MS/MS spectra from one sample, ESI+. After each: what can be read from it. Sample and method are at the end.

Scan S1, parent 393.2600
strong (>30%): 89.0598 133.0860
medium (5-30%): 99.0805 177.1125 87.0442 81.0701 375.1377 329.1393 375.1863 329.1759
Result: Tentative formulas, best first: C18H37N2O7+ (51% of fragment height). Low-mass fragments fit 133.0860 C6H13O3+, 99.0805 C6H11O+, 89.0598 C4H9O2+, 87.0442 C4H7O2+, 81.0701 C6H9+. Commonly read as 133.0860 (polyethylene glycol unit), 89.0598 (polyethylene glycol unit), though other structures fit. tR 5.8 min.

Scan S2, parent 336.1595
strong (>30%): 107.0491 [C7H7O+] 230.1176 [C14H16NO2+] 124.0757 [C7H10NO+]
medium (5-30%): 336.1586 [precursor]
Result: Tentatively 2-[[bis[(2-hydroxyphenyl)methyl]amino]methyl]phenol, Oc1ccccc1CN(Cc1ccccc1O)Cc1ccccc1O or a related isomer (C21H21NO3, [M+H]+). tR 5.8 min.
Possible structures for C21H21NO3 [M+H]+ (probability): 2-[[bis[(2-hydroxyphenyl)methyl]amino]methyl]phenol, Oc1ccccc1CN(Cc1ccccc1O)Cc1ccccc1O 0.29; something else 0.71

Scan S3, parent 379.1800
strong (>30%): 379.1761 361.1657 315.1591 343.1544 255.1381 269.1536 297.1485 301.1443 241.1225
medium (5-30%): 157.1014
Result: Reads as calcium adduct ion (CaC16H34NO4Cl+). tR 5.9 min.

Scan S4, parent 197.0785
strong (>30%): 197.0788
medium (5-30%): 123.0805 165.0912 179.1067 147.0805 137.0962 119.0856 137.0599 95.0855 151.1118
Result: Ion formula probably C8H14NaO4+. A better scan would help confirm this. tR 5.9 min.

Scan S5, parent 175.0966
strong (>30%): 115.0753 [C6H11O2+ (loss of C2H4O2)] 111.0440 [C6H7O2+ (loss of C2H8O2)] 129.0545 [C6H9O3+ (loss of C2H6O)] 143.0702 [C7H11O3+ (loss of CH4O)]
medium (5-30%): 161.0808 [C7H13O4+ (loss of CH2)] 83.0492 [C5H7O+ (loss of C3H8O3)] 97.0648 [C6H9O+ (loss of C2H6O3)]
Result: Likely Dimethyl adipate, COC(=O)CCCCC(=O)OC (C8H14O4, [M+H]+). tR 5.9 min.
Possible structures for C8H14O4 [M+H]+ (probability): Dimethyl adipate, COC(=O)CCCCC(=O)OC 0.75; something else 0.25

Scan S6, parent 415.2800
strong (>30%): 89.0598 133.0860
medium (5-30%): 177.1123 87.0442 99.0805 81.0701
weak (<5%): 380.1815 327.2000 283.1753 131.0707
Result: Tentative formulas, best first: C21H39N2O6+ (78% of fragment height). Low-mass fragments fit 133.0860 C6H13O3+, 99.0805 C6H11O+, 89.0598 C4H9O2+, 87.0442 C4H7O2+, 81.0701 C6H9+. Commonly read as 133.0860 (polyethylene glycol unit), 89.0598 (polyethylene glycol unit), though other structures fit. tR 5.9 min.

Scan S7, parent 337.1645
strong (>30%): 337.1648 [precursor] 107.0493 [C7H7O+] 319.1541 [C18H23O5+ (loss of H2O)] 214.0945 273.1486 [C17H21O3+ (loss of CH2O2 + H2O)] 108.0526 301.1432 [C18H21O4+ (loss of 2 H2O)] 213.0915 124.0758 255.1376 [C17H19O2+ (loss of CH6O4)]
Result: Likely formula C18H24O6 ([M+H]+, ion C18H25O6+). tR 5.9 min.
Possible structures for C18H24O6 [M+H]+ (probability): CC(O)C1OC(=O)CC2C3(C)CCCC4(C)C(=O)OC(C43)C3OC132 (in silico) 0.07; CC1C2OC(=O)C3C(=O)C(C)(O)OC2C2CCCCC2C1(C)C3=O 0.04; something else 0.89

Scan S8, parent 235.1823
strong (>30%): 217.1718 235.1823 [precursor] 161.1091
medium (5-30%): 179.1197 [C8H20O2P+ (loss of C4H8)]
weak (<5%): 87.0359
Result: Likely formula C12H27O2P ([M+H]+, ion C12H28O2P+). tR 5.9 min.

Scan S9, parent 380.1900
strong (>30%): 345.1605 363.1435 111.0441 [C6H7O2+] 129.0547 [C6H9O3+] 185.0810 [C9H13O4+] 217.1069 [C10H17O5+] 363.1816 203.0911 [C9H15O5+] 143.0704 [C7H11O3+] 101.0598 [C5H9O2+]
Result: Likely formula C16H26O9 ([M+NH4]+, ion C16H30NO9+). Class: Glycerolipids. tR 6.0 min.

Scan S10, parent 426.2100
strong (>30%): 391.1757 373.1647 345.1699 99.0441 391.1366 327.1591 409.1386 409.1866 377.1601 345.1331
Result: Low-mass fragments fit 99.0441 C5H7O2+. tR 6.0 min.

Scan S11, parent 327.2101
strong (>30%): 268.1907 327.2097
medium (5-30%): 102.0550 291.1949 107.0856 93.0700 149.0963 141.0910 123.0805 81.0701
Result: Low-mass fragments fit 149.0963 C10H13O+, 141.0910 C8H13O2+, 123.0805 C8H11O+, 107.0856 C8H11+, 102.0550 C4H8NO2+, 93.0700 C7H9+, 81.0701 C6H9+. tR 6.0 min.

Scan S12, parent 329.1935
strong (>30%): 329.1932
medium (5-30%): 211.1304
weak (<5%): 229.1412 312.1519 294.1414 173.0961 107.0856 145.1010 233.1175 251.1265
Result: Low-mass fragments fit 145.1010 C11H13+, 107.0856 C8H11+. tR 6.0 min.

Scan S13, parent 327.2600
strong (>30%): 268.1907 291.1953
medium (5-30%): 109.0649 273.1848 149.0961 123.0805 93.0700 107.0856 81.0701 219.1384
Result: Low-mass fragments fit 123.0805 C8H11O+, 109.0649 C7H9O+, 107.0856 C8H11+, 93.0700 C7H9+, 81.0701 C6H9+. tR 6.0 min.

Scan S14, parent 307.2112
strong (>30%): 221.1539 [C14H21O2+ (loss of CH10O4)] 193.1588 [C13H21O+] 113.0961 [C7H13O+]
medium (5-30%): 85.1014 [C6H13+] 239.1644 [C14H23O3+ (loss of CH8O3)] 111.0442 [C6H7O2+] 177.1275 [C12H17O+] 253.1800 [C15H25O3+ (loss of 3 H2O)] 155.1068 [C9H15O2+] 95.0856 [C7H11+]
Result: Ion formula probably C15H31O6+. This ion alone may not settle the call. tR 6.0 min.

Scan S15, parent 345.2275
strong (>30%): 291.1953 [C18H27O3+ (loss of 3 H2O)] 109.0649 [C7H9O+] 123.0805 [C8H11O+]
medium (5-30%): 237.1481 95.0492 [C6H7O+] 273.1849 [C18H25O2+ (loss of H8O4)] 81.0701 [C6H9+] 121.1012 [C9H13+] 127.0754 [C7H11O2+] 177.1276 [C12H17O+]
Result: Tentatively delta14-9-PhytoF, CCC(O)C=CC(O)C1CC(O)C(CCCCCCCC(=O)O)O1 or a related isomer (C18H32O6, [M+H]+). tR 6.1 min.
Possible structures for C18H32O6 [M+H]+ (probability): delta14-9-PhytoF, CCC(O)C=CC(O)C1CC(O)C(CCCCCCCC(=O)O)O1 0.08; FA 18:2+4O, CCC(O)C1CC(O)C(C=CC(O)CCCCCCCC(=O)O)O1 0.05; delta14-10-PhytoF, CCC(O)C=CC1OC(C(O)CCCCCCCC(=O)O)CC1O 0.04; something else 0.83

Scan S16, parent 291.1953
strong (>30%): 291.1963 [precursor] 230.9789 109.0649 [C7H9O+] 273.1849 [C18H25O2+ (loss of H2O)]
medium (5-30%): 157.1012 [C12H13+] 159.1168 [C12H15+] 273.1487 145.1014 [C11H13+] 276.9843 131.0856 [C10H11+]
Result: Ion formula probably C18H27O3+. tR 6.1 min.

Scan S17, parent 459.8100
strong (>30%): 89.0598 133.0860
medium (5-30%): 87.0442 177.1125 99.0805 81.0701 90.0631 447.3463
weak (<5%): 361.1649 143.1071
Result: Low-mass fragments fit 133.0860 C6H13O3+, 99.0805 C6H11O+, 89.0598 C4H9O2+, 87.0442 C4H7O2+, 81.0701 C6H9+. Commonly read as 133.0860 (polyethylene glycol unit), 89.0598 (polyethylene glycol unit), though other structures fit. tR 6.1 min.

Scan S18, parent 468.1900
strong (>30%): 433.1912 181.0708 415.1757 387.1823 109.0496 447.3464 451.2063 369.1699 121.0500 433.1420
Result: Low-mass fragments fit 121.0500 C4H9O4+, 109.0496 C3H9O4+. tR 6.1 min.

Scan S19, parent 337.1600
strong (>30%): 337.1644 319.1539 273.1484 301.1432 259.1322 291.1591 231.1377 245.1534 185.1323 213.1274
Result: Reads as calcium adduct ion (CaC13H31NO4S+). tR 6.1 min.

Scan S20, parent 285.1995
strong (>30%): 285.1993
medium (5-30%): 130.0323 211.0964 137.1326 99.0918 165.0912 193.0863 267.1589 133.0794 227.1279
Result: Low-mass fragments fit 137.1326 C10H17+, 99.0918 C5H11N2+. tR 6.1 min.

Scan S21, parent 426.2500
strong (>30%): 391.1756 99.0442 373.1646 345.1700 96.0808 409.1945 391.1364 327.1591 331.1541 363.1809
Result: Ion formula probably C22H36NO7+. A better scan would help confirm this. tR 6.1 min.

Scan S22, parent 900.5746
strong (>30%): 89.0599 [C4H9O2+] 133.0860 [C6H13O3+]
medium (5-30%): 87.0443 [C4H7O2+] 177.1118 [C8H17O4+] 99.0805 [C6H11O+]
weak (<5%): 113.0963 221.1396 743.1294 81.0699 447.3466
Result: Ion formula probably C40H86NO20+. tR 6.1 min.

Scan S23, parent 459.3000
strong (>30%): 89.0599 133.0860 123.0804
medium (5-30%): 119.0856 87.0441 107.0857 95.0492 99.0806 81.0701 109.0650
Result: Low-mass fragments fit 133.0860 C6H13O3+, 123.0804 C8H11O+, 119.0856 C9H11+, 109.0650 C7H9O+, 107.0857 C8H11+, 99.0806 C6H11O+, 95.0492 C6H7O+, 89.0599 C4H9O2+, 87.0441 C4H7O2+, 81.0701 C6H9+. Commonly read as 133.0860 (polyethylene glycol unit), 89.0599 (polyethylene glycol unit), though other structures fit. tR 6.2 min.

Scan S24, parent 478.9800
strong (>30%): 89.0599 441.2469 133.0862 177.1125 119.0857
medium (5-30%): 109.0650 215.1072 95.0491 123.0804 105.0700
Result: Low-mass fragments fit 133.0862 C6H13O3+, 123.0804 C8H11O+, 119.0857 C9H11+, 109.0650 C7H9O+, 105.0700 C8H9+, 95.0491 C6H7O+, 89.0599 C4H9O2+. Commonly read as 133.0862 (polyethylene glycol unit), 89.0599 (polyethylene glycol unit), though other structures fit. tR 6.2 min.

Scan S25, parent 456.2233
strong (>30%): 403.1778 421.1947 375.1806 [C21H27O6+ (loss of CH7NO3)] 421.1463 357.1699 [C21H25O5+ (loss of CH9NO4)] 343.1544 [C20H23O5+] 389.1614 361.1668 393.1479 361.1271 [C19H21O7+ (loss of C3H13NO2)]
Result: Ion formula C22H34NO9+; adduct and structure open. tR 6.2 min.

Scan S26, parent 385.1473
strong (>30%): 385.1472 [precursor] 213.0735 [C8H14NaO5+] 281.0994 [C12H18NaO6+]
medium (5-30%): 299.1098 [C12H20NaO7+ (loss of C4H6O2)] 195.0629 [C8H12NaO4+]
weak (<5%): 117.0546 [C5H9O3+] 127.0366 [C4H8NaO3+] 117.0910 350.1668 109.0261
Result: Likely CC(O)CC(=O)OC(C)CC(=O)OC(C)CC(=O)OC(C)CC(=O)O (C16H26O9, [M+Na]+). Class: Carboxylic acids and derivatives. tR 6.2 min.
Possible structures for C16H26O9 [M+Na]+ (probability): CC(O)CC(=O)OC(C)CC(=O)OC(C)CC(=O)OC(C)CC(=O)O 0.78; something else 0.22

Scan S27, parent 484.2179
strong (>30%): 89.0598 [C4H9O2+] 133.0860 [C6H13O3+] 449.1760 99.0441 [C5H7O2+] 403.1731 431.1600 467.1942 447.3466 371.1473 389.1605 [C21H25O7+ (loss of C2H9NO3)]
Result: Likely formula C23H30O10 ([M+NH4]+, ion C23H34NO10+). A better scan would help confirm this. tR 6.2 min.

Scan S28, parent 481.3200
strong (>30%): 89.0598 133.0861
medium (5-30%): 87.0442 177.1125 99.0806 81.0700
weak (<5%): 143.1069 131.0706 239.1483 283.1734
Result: Tentative formulas, best first: C24H49O7S+ (90% of fragment height). If right, neutral C24H48O7S, [M+H]+. Assuming C24H49O7S+: fragment formulas: 239.1483 C10H23O6+, 143.1069 C8H15O2+, 131.0706 C6H11O3+, 99.0806 C6H11O+, 87.0442 C4H7O2+, 81.0700 C6H9+. tR 6.2 min.

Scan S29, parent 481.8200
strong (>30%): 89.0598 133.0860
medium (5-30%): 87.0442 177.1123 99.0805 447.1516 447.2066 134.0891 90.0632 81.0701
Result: Low-mass fragments fit 133.0860 C6H13O3+, 99.0805 C6H11O+, 89.0598 C4H9O2+, 87.0442 C4H7O2+, 81.0701 C6H9+. Commonly read as 133.0860 (polyethylene glycol unit), 89.0598 (polyethylene glycol unit), though other structures fit. tR 6.2 min.

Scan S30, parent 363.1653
strong (>30%): 87.0442 [C4H7O2+] 155.0705 [C8H11O3+] 345.1706 299.1641 173.0810 [C8H13O4+]
medium (5-30%): 327.1595 105.0547 [C4H9O3+] 317.1747 81.0702 [C6H9+] 271.1691
Result: Tentatively CC(O)CC(=O)OC(C)CC(=O)OC(C)CC(=O)OC(C)CC(=O)O or a related isomer (C16H26O9, [M+H]+). tR 6.2 min.
Possible structures for C16H26O9 [M+H]+ (probability): CC(O)CC(=O)OC(C)CC(=O)OC(C)CC(=O)OC(C)CC(=O)O 0.35; something else 0.65

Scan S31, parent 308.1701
strong (>30%): 101.0598 [C5H9O2+] 119.0704 [C5H11O3+] 87.0442 [C4H7O2+] 155.0704 [C8H11O3+] 205.1071 [C9H17O5+] 173.0811 [C8H13O4+]
medium (5-30%): 187.0966 [C9H15O4+] 191.0915 [C8H15O5+] 137.0963 [C9H13O+] 105.0548 [C4H9O3+]
Result: Tentatively COC(=O)CC(C)OC(=O)CC(C)OC(=O)CC(C)O (C13H22O7, [M+NH4]+). Class: Carboxylic acids and derivatives. tR 6.2 min.
Possible structures for C13H22O7 [M+NH4]+ (probability): COC(=O)CC(C)OC(=O)CC(C)OC(=O)CC(C)O 0.51; something else 0.49

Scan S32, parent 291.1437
strong (>30%): 101.0599 [C5H9O2+] 87.0442 [C4H7O2+] 119.0705 [C5H11O3+] 273.1488 157.1010 [C12H13+] 245.1538 171.1169 109.0652 [C7H9O+] 119.0854 [C9H11+] 185.0959
Result: Likely formula C13H22O7 ([M+H]+, ion C13H23O7+). A better scan would help confirm this. tR 6.2 min.

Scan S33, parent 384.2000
strong (>30%): 117.0911 [C6H13O2+] 175.1331 [C9H19O3+]
medium (5-30%): 367.2693 349.1643 [C19H25O6+ (loss of H2O + NH3)] 233.1749 [C12H25O4+] 367.1750 [C19H27O7+ (loss of NH3)] 331.1535 [C19H23O5+ (loss of 2 H2O + NH3)] 115.0755 [C6H11O2+] 303.1585 [C18H23O4+ (loss of CH7NO3)]
weak (<5%): 307.1537 [C17H23O5+ (loss of C2H7NO2)]
Result: Likely formula C19H26O7 ([M+NH4]+, ion C19H30NO7+). tR 6.3 min.

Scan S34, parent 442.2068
strong (>30%): 407.1685 389.1558 361.1650 [C20H25O6+ (loss of CH7NO3)] 379.1765 [C20H27O7+ (loss of CH5NO2)] 425.1805 [C21H29O9+ (loss of NH3)] 347.1496 [C19H23O6+ (loss of C2H9NO3)] 375.1438 [C20H23O7+ (loss of CH9NO2)] 343.1540 [C20H23O5+ (loss of CH9NO4)] 329.1385 [C19H21O5+] 393.1543 [C20H25O8+ (loss of CH7NO)]
Result: Likely formula C21H28O9 ([M+NH4]+, ion C21H32NO9+). tR 6.3 min.

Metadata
Source given for the study: environmental samples
Instrument: Q Exactive
Extract: solid-phase extraction (PPL)
Setting: coral reef, Moorea
Material: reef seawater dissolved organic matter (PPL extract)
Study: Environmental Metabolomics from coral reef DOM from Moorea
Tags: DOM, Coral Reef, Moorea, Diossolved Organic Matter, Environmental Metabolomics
